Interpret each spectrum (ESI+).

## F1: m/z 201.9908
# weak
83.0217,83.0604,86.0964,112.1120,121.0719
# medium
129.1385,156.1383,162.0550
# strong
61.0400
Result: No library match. Formula: undetermined. Retention time: 2.3 min.

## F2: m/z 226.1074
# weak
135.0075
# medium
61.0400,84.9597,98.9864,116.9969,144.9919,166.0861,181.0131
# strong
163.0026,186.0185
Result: Ion formula C11H16NO4+; adduct and structure open. This scan alone may not settle the call. Some main peaks are unassigned, so the spectrum may be mixed. Retention time: 2.4 min.

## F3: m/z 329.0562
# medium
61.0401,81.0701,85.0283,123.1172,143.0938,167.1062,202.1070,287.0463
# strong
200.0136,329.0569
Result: Likely formula C14H14N2O4S ([M+Na]+, ion C14H14N2NaO4S+). Likely class: Carboxylic acids and derivatives. This ion alone may not settle the call. Confidence 0.87. Retention time: 2.4 min.
Assigned peaks: 81.0701 C6H9+ | 85.0283 C4H5O2+ | 200.0136 C9H7NNaOS+ | 287.0463 C12H12N2NaO3S+ loss of C2H2O | 329.0569 C14H14N2NaO4S+ (precursor)

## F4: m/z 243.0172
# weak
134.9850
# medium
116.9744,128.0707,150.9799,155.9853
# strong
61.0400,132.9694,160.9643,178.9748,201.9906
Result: Reads as inorganic or metal-containing ion. Confidence 0.80. Retention time: 2.4 min.

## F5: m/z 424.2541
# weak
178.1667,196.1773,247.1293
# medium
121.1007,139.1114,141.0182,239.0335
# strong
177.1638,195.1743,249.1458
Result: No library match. Formula: undetermined. Fragments with one fitting formula: 141.0182 C6H5O4+, 139.1114 C9H15O+, 121.1007 C9H13+. Retention time: 2.4 min.

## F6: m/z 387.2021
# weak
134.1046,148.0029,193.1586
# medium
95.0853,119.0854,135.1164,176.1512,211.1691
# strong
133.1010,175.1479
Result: Likely formula C19H30O8 ([M+H]+, ion C19H31O8+). Confidence 0.83. Retention time: 2.4 min.
Assigned peaks: 95.0853 C7H11+ | 119.0854 C9H11+ | 133.1010 C10H13+ | 135.1164 C10H15+ | 175.1479 C13H19+ | 193.1586 C13H21O+ | 211.1691 C13H23O2+

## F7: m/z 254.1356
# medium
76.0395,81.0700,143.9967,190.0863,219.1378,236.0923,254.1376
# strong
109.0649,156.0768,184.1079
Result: Ion formula C11H21NNaO4+; adduct and structure open. This ion alone may not settle the call. Retention time: 2.4 min.

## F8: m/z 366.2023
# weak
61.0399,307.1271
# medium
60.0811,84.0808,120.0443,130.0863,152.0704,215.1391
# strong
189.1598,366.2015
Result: Best ion formula, uncertain: C18H28N3O5+. Confidence 0.61. Retention time: 2.4 min.
Assigned peaks: 60.0811 C3H10N+ | 84.0808 C5H10N+ | 120.0443 C7H6NO+ | 130.0863 C6H12NO2+ | 152.0704 C8H10NO2+ | 189.1598 C9H21N2O2+ | 215.1391 C10H19N2O3+ | 366.2015 C18H28N3O5+ (precursor)

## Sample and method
Organism: Rattus norvegicus
Acquired on: Q Exactive
Preparation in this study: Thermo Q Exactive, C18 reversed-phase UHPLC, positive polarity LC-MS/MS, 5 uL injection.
Method: C18 RP-UHPLC, Q Exactive, positive mode
Material: urine
